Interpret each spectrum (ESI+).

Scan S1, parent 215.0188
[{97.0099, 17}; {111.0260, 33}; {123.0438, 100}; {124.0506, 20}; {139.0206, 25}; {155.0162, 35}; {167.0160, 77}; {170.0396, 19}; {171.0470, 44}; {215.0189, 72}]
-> Best ion formula, uncertain: C9H11O2S2+. The call may need more than this one scan. (p = 0.74). Retention time: 1.5 min.
Structure candidates for C9H10O2S2 [M+H]+, most likely first: CSC1=C(SC)C(=O)C(C)=CC1=O: 0.14; CSC1=CC(=O)C(C)=C(SC)C1=O (in silico): 0.05; not listed: 0.81
Peak assignments: 215.0189 C9H11O2S2+ precursor; 171.0470 C8H11O2S+ (loss of CS); 170.0396 C8H10O2S+•; 167.0160 C8H7O2S+ (loss of CH4S); 155.0162 C7H7O2S+ (loss of C2H4S); 139.0206 C7H7OS+ (loss of C2H4OS); 124.0506 C7H8O2+•; 123.0438 C7H7O2+ (loss of C2H4S2); 111.0260 C6H7S+; 97.0099 C5H5S+

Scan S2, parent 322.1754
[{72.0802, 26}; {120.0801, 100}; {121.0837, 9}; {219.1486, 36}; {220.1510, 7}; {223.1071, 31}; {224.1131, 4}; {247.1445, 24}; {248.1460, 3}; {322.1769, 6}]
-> Likely Val-Phe-Gly, CC(C)C(N)C(=O)NC(Cc1ccccc1)C(=O)NCC(=O)O or a close isomer (C16H23N3O4, [M+H]+). Likely class: Polypeptides. (p = 0.78). Retention time: 1.6 min.
Structure candidates for C16H23N3O4 [M+H]+, most likely first: Val-Phe-Gly, CC(C)C(N)C(=O)NC(Cc1ccccc1)C(=O)NCC(=O)O: 0.78; not listed: 0.22
Peak assignments: 322.1769 C16H24N3O4+ precursor; 223.1071 C11H15N2O3+ (loss of C5H9NO); 219.1486 C13H19N2O+; 120.0801 C8H10N+; 72.0802 C4H10N+

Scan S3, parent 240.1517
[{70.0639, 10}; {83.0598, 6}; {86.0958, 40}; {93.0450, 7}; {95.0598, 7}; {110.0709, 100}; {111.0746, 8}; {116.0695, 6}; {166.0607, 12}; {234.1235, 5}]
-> Small ions: 110.0709 C5H8N3+, 95.0598 C5H7N2+, 86.0958 C5H12N+, 83.0598 C4H7N2+. Possible markers: 110.0709 (histidine immonium), 86.0958 (leucine or isoleucine immonium). Formula candidates: C12H22N3S+ (score 0.14, explains 63%). Retention time: 2.9 min.

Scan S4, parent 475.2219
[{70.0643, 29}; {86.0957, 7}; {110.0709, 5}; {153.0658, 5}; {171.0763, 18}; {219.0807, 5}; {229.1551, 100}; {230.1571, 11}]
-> Ion formula C20H35N4O7S+; adduct and structure open. Retention time: 3.0 min.

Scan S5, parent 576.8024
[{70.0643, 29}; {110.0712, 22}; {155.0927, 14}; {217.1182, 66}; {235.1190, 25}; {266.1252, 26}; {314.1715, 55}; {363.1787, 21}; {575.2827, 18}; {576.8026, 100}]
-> Small ions: 70.0643 C4H8N+. Possible markers: 70.0643 (proline immonium). Retention time: 3.2 min.

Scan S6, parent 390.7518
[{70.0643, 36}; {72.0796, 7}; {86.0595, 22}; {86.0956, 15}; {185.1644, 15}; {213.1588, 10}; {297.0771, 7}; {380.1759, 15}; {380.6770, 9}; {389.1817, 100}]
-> Small ions: 86.0956 C5H12N+, 86.0595 C4H8NO+, 70.0643 C4H8N+. Possible markers: 70.0643 (proline immonium). Retention time: 3.8 min.

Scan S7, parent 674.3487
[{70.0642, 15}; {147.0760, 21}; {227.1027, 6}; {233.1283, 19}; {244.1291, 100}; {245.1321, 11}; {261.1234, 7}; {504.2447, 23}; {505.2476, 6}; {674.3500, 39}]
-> Tentatively CC(N)C(=O)NC(C(=O)N1CCCC1C(=O)NC(Cc1ccc(O)cc1)C(=O)N1CCCC1C(=O)NC(CCC(N)=O)C(=O)O)C(C)C or a related isomer (C32H47N7O9, [M+H]+). (p = 0.51). Retention time: 3.8 min.
Structure candidates for C32H47N7O9 [M+H]+, most likely first: CC(N)C(=O)NC(C(=O)N1CCCC1C(=O)NC(Cc1ccc(O)cc1)C(=O)N1CCCC1C(=O)NC(CCC(N)=O)C(=O)O)C(C)C: 0.51; not listed: 0.49
Peak assignments: 674.3500 C32H48N7O9+ precursor; 261.1234 C14H17N2O3+; 233.1283 C13H17N2O2+; 147.0760 C5H11N2O3+; 70.0642 C4H8N+

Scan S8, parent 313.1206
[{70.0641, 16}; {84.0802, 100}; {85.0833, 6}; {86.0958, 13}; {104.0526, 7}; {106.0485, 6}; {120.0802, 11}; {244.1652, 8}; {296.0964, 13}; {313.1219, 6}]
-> Best ion formula, uncertain: C14H21N2O4S+. (p = 0.61). Retention time: 4.1 min.
Peak assignments: 313.1219 C14H21N2O4S+ precursor; 120.0802 C8H10N+; 106.0485 C3H8NO3+; 104.0526 C4H10NS+; 86.0958 C5H12N+; 84.0802 C5H10N+; 70.0641 C4H8N+

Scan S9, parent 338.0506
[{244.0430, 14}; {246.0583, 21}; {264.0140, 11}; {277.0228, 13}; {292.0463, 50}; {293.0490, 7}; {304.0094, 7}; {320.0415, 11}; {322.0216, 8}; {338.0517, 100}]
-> Formula candidates: C9H17NNaO9S+ (score 0.42, explains 87%). Retention time: 4.4 min.

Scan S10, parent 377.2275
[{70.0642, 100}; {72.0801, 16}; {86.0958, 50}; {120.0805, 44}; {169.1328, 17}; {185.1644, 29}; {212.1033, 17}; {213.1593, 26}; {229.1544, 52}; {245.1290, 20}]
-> Small ions: 120.0805 C8H10N+, 86.0958 C5H12N+, 72.0801 C4H10N+, 70.0642 C4H8N+. Possible markers: 120.0805 (phenylalanine immonium), 86.0958 (leucine or isoleucine immonium), 70.0642 (proline immonium). Formula candidates: C17H33N2O7+ (score 0.43, explains 88%). Retention time: 4.7 min.

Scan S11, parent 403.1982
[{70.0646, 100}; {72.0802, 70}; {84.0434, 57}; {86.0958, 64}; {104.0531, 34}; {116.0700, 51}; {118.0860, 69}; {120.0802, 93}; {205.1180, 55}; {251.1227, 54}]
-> Small ions: 120.0802 C8H10N+, 118.0860 C5H12NO2+, 116.0700 C5H10NO2+, 86.0958 C5H12N+, 84.0434 C4H6NO+, 72.0802 C4H10N+, 70.0646 C4H8N+. Possible markers: 120.0802 (phenylalanine immonium), 86.0958 (leucine or isoleucine immonium), 84.0434 (glutamate or glutamine fragment). Retention time: 4.9 min.

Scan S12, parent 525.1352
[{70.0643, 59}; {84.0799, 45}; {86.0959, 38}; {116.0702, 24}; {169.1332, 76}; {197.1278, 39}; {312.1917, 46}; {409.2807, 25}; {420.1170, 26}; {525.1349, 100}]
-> Small ions: 169.1332 C9H17N2O+, 116.0702 C5H10NO2+, 86.0959 C5H12N+, 84.0799 C5H10N+, 70.0643 C4H8N+. Possible markers: 86.0959 (leucine or isoleucine immonium), 84.0799 (lysine or pipecolate immonium), 70.0643 (proline immonium). Retention time: 5.1 min.

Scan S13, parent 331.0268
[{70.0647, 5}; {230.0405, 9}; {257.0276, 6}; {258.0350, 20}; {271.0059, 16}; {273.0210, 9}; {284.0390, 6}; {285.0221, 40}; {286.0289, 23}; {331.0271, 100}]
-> Neutral losses: C2H4O2 to 271.0059. Small ions: 70.0647 C4H8N+. Retention time: 5.9 min.

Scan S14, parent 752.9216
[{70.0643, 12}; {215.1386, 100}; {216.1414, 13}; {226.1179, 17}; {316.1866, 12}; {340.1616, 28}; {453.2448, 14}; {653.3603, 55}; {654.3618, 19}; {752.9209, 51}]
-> Small ions: 70.0643 C4H8N+. Retention time: 6.0 min.

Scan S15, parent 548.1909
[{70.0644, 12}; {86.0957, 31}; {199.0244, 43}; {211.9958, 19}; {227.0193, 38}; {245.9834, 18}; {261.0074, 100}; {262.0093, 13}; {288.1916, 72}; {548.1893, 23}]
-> Small ions: 86.0957 C5H12N+, 70.0644 C4H8N+. Possible markers: 86.0957 (leucine or isoleucine immonium). Retention time: 6.6 min.

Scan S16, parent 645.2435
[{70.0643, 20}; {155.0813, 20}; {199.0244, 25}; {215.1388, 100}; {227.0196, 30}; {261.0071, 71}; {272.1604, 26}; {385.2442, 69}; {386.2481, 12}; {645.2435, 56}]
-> Small ions: 155.0813 C7H11N2O2+, 70.0643 C4H8N+. Possible markers: 70.0643 (proline immonium). Retention time: 6.9 min.

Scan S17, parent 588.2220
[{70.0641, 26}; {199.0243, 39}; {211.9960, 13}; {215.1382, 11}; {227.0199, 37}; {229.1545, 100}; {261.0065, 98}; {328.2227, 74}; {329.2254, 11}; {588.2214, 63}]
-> Small ions: 70.0641 C4H8N+. Possible markers: 70.0641 (proline immonium). Formula candidates: C25H38N3O11S+ (score 0.08, explains 98%). Retention time: 7.0 min.

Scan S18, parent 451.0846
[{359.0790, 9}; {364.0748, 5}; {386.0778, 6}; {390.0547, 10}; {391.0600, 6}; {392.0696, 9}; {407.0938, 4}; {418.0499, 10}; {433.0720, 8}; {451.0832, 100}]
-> Neutral losses: H2O to 433.0720, CO2 to 407.0938. Formula candidates: C16H23N2O9S2+ (score 0.12, explains 86%). Retention time: 7.0 min.

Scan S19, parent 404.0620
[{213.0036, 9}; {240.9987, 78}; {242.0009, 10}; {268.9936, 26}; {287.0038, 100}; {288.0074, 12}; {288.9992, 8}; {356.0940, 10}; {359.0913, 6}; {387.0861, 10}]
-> Formula candidates: C19H18NO5S2+ (score 0.59, explains 79%). The first would be C19H17NO5S2 as [M+H]+. Under C19H18NO5S2+: fragments: 356.0940 C19H18NO4S+, 287.0038 C11H11O5S2+, 268.9936 C11H9O4S2+, 240.9987 C10H9O3S2+, 213.0036 C9H9O2S2+. Retention time: 7.1 min.

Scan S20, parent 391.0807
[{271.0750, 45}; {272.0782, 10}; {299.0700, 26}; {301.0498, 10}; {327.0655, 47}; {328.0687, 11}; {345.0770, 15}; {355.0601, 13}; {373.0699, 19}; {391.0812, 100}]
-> Likely formula C22H14O7 ([M+H]+, ion C22H15O7+). (p = 0.84). Retention time: 7.3 min.
Structure candidates for C22H14O7 [M+H]+, most likely first: O=C(O)Cc1cccc2c1C(=O)OC21c2ccc(O)cc2Oc2cc(O)ccc21: 0.13; Hypoxyxylerone, O=c1cc(O)c2c(O)c3cc4c(CO)cc5cc(O)cc(O)c5c4oc3cc2c1: 0.05; O=C(O)Cc1c(O)ccc2c1Oc1cc(O)ccc1C21OC(=O)c2ccccc21: 0.04; not listed: 0.78
Peak assignments: 391.0812 C22H15O7+ precursor; 373.0699 C22H13O6+ (loss of H2O); 327.0655 C21H11O4+ (loss of CH2O2 + H2O); 299.0700 C20H11O3+ (loss of C2H4O4); 271.0750 C19H11O2+

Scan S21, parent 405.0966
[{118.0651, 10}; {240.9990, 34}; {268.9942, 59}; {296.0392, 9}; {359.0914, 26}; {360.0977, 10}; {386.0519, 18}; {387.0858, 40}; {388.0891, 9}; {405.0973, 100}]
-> Best ion formula, uncertain: C23H17O7+. Retention time: 7.5 min.

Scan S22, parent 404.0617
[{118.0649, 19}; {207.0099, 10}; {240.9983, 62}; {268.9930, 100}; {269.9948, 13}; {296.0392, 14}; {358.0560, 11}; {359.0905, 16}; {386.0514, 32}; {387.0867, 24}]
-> Best ion formula, uncertain: C19H18NO5S2+. (p = 0.66). Retention time: 7.6 min.
Peak assignments: 386.0514 C19H16NO4S2+ (loss of H2O); 358.0560 C18H16NO3S2+ (loss of CH2O2); 296.0392 C13H14NO3S2+; 268.9930 C11H9O4S2+; 240.9983 C10H9O3S2+; 207.0099 C10H7O3S+; 118.0649 C8H8N+

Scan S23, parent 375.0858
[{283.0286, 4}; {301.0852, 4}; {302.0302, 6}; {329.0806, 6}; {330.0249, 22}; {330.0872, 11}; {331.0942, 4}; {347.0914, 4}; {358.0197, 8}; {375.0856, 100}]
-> Likely formula C22H14O6 ([M+H]+, ion C22H15O6+). Retention time: 7.7 min.

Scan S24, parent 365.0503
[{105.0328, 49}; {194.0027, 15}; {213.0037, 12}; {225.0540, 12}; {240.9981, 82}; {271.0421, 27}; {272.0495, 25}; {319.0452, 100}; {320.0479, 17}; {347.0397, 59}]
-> Neutral losses: H2O to 347.0397, CH2O2 to 319.0452. Retention time: 7.9 min.

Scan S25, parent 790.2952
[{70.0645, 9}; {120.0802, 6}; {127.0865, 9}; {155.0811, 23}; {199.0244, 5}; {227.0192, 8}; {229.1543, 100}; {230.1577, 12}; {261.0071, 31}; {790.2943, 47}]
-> Small ions: 155.0811 C7H11N2O2+, 127.0865 C6H11N2O+, 120.0802 C8H10N+, 70.0645 C4H8N+. Retention time: 8.2 min.

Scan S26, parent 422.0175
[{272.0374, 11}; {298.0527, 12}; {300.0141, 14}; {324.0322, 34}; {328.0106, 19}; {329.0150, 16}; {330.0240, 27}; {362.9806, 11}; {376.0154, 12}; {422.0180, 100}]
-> Unknown. Retention time: 8.3 min.

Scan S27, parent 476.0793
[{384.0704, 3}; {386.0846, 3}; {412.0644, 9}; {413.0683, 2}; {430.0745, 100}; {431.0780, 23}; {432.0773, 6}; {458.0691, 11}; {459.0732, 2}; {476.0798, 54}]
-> Neutral losses: H2O to 458.0691, CH2O2 to 430.0745. Retention time: 8.4 min.

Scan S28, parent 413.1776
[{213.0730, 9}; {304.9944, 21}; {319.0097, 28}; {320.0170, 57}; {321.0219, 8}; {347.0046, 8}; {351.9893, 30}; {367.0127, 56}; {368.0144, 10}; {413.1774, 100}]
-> Best ion formula, uncertain: C18H30NaO9+. This ion alone may not settle the call. Some main peaks are unassigned, so the spectrum may be mixed. Retention time: 8.4 min.

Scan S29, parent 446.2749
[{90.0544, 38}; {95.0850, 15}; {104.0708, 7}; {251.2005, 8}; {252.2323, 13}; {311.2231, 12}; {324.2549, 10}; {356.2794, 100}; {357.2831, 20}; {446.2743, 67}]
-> Small ions: 104.0708 C4H10NO2+, 95.0850 C7H11+, 90.0544 C3H8NO2+. Retention time: 8.7 min.

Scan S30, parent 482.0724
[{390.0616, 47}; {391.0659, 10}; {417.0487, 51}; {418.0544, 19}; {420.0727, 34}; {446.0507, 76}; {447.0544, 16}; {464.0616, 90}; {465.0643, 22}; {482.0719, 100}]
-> Neutral losses: H2O to 464.0616, 2 H2O to 446.0507. Retention time: 9.0 min.

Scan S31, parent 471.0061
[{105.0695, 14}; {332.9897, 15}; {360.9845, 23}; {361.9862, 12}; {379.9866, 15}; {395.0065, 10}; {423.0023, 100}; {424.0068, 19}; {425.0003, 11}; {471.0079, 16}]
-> Neutral losses: CH2O2 to 425.0003, CH4S to 423.0023. Small ions: 105.0695 C8H9+. Retention time: 10.3 min.

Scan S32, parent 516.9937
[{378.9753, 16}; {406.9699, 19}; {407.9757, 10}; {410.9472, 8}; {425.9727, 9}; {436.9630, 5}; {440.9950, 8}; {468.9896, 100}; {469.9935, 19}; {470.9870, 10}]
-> Neutral losses: CH2O2 to 470.9870, CH4S to 468.9896. Retention time: 10.9 min.

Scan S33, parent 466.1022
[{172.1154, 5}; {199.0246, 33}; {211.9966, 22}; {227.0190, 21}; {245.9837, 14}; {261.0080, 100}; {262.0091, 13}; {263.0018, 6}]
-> Unknown. Retention time: 15.2 min.

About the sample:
Organism: Burkholderia cenocepacia
MS platform: impact II
Method: positive mode, impact II
Extract: C18 SPE
Strain: J2315
Medium: M9 minimal medium
Genotype: wild type
Data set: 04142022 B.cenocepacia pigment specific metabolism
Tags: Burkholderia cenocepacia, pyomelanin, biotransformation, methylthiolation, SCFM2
